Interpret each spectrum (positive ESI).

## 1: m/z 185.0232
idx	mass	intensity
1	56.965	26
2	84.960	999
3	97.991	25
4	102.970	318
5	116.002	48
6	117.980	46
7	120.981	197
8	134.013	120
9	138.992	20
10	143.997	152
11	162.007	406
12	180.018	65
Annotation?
Probably not a sample metabolite as such: calcium adduct ion, CaC5H9N2O3+. Confidence 0.93. Elutes at 3.7 min.

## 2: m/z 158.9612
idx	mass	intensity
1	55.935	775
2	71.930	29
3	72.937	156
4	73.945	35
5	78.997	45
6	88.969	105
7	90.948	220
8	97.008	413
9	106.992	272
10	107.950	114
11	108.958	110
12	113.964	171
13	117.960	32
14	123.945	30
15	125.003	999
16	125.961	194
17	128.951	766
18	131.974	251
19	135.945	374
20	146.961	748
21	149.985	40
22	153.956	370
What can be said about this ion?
Reads as inorganic or metal-containing ion. Confidence 0.80. Elutes at 3.7 min.

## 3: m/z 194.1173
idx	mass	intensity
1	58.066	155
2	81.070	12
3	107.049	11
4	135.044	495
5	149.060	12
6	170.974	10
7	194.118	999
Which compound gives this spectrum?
[M]+ of C11H16NO2; best candidate, uncertain: (4-carboxyphenyl)methyl-trimethylazanium, C[N+](C)(C)Cc1ccc(C(=O)O)cc1. Confidence 0.57. Elutes at 3.7 min.
Assigned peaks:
- 58.066 = C3H8N+
- 135.044 = C8H7O2+ loss of C3H9N
- 194.118 = C11H16NO2+ precursor
Candidates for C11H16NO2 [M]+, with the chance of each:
- 0.57 (4-carboxyphenyl)methyl-trimethylazanium, C[N+](C)(C)Cc1ccc(C(=O)O)cc1
- 0.06 (3-carboxyphenyl)methyl-trimethylazanium, C[N+](C)(C)Cc1cccc(C(=O)O)c1
- 0.37 other

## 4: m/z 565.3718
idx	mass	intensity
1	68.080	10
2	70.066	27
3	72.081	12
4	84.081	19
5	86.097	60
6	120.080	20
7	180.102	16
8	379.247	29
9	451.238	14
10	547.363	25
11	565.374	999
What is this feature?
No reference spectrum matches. No formula scored well. Precursor loses H2O to 547.363. By mass alone: 120.080 C8H10N+, 86.097 C5H12N+, 84.081 C5H10N+, 72.081 C4H10N+, 70.066 C4H8N+. Commonly read as 120.080 (phenylalanine immonium), 86.097 (leucine or isoleucine immonium), 84.081 (lysine or pipecolate immonium), though other structures fit. Elutes at 3.7 min.

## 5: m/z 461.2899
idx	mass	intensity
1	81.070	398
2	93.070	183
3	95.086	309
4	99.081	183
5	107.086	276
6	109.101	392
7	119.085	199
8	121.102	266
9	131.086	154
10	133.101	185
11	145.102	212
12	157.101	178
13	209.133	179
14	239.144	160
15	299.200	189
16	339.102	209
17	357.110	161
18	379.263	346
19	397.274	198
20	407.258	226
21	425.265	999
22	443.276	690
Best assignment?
Ion formula C27H41O6+; adduct and structure open. Confidence 0.98. Elutes at 3.7 min.
Assigned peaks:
- 81.070 = C6H9+
- 93.070 = C7H9+
- 95.086 = C7H11+
- 99.081 = C6H11O+
- 107.086 = C8H11+
- 109.101 = C8H13+
- 119.085 = C9H11+
- 121.102 = C9H13+
- 131.086 = C10H11+
- 133.101 = C10H13+
- 145.102 = C11H13+
- 157.101 = C12H13+
- 209.133 = C16H17+
- 239.144 = C17H19O+
- 299.200 = C20H27O2+
- 379.263 = C26H35O2+ loss of CH6O4
- 397.274 = C26H37O3+ loss of CH2O2 + H2O
- 407.258 = C27H35O3+ loss of 3 H2O
Candidates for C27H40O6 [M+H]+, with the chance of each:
- 0.13 Lucidenic acid N, CC(CCC(=O)O)C1CC(=O)C2(C)C3=C(C(=O)CC12C)C1(C)CCC(O)C(C)(C)C1CC3O
- 0.87 other

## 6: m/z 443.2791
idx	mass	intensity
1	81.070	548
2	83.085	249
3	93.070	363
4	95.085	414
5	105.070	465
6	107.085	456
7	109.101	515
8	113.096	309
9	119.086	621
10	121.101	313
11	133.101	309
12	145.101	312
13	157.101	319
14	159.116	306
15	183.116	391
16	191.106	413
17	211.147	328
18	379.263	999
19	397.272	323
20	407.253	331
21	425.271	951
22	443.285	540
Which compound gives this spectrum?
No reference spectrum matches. No formula scored well. Precursor loses CH2O2 + H2O to 379.263. By mass alone: 159.116 C12H15+, 157.101 C12H13+, 145.101 C11H13+, 133.101 C10H13+, 121.101 C9H13+, 119.086 C9H11+, 109.101 C8H13+, 107.085 C8H11+, 105.070 C8H9+, 95.085 C7H11+, 93.070 C7H9+, 83.085 C6H11+, 81.070 C6H9+. Elutes at 3.7 min.

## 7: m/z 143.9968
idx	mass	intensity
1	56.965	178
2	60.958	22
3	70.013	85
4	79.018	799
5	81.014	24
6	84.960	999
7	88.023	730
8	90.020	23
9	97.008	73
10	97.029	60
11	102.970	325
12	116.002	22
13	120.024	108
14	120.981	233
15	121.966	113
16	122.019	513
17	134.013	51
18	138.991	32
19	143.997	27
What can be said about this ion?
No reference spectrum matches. No formula scored well. By mass alone: 97.029 C5H5O2+, 79.018 C5H3O+. Elutes at 3.8 min.

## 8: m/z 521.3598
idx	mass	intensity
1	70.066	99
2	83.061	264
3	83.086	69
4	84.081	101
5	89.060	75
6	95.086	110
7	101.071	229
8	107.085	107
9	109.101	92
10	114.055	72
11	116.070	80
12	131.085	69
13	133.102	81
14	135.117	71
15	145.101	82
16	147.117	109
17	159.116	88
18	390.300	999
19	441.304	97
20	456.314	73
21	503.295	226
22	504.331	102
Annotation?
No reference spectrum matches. Tentative formulas, best first: C30H45N6O2+ 0.30; C26H53N2O6S+ 0.28; C29H49N2O6+ 0.16. By mass alone: 159.116 C12H15+, 147.117 C11H15+, 145.101 C11H13+, 135.117 C10H15+, 133.102 C10H13+, 131.085 C10H11+, 116.070 C5H10NO2+, 114.055 C5H8NO2+, 109.101 C8H13+, 107.085 C8H11+, 101.071 C4H9N2O+, 95.086 C7H11+, 89.060 C4H9O2+, 84.081 C5H10N+, 83.086 C6H11+, 83.061 C4H7N2+, 70.066 C4H8N+. Elutes at 3.8 min.

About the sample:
Sample origin: Rattus norvegicus
Instrument: maXis
Material: feces
Method: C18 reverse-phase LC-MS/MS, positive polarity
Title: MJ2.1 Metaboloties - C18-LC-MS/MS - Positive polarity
